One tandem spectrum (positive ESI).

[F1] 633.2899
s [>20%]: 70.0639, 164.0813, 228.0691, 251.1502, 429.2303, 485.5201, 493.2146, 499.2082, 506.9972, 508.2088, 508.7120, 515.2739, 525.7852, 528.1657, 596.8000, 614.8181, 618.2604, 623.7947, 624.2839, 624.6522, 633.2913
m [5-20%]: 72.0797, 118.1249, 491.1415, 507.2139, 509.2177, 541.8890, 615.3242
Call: Low-mass fragments fit 72.0797 C4H10N+, 70.0639 C4H8N+. Commonly read as 70.0639 (proline immonium), though other structures fit. No formula scored well. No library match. Eluted at 6.1 min.

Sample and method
Species: Homo sapiens
Instrument: 6545 Q-TOF LC/MS
Method: reversed-phase LC
Dose: 5 uL injection
Title: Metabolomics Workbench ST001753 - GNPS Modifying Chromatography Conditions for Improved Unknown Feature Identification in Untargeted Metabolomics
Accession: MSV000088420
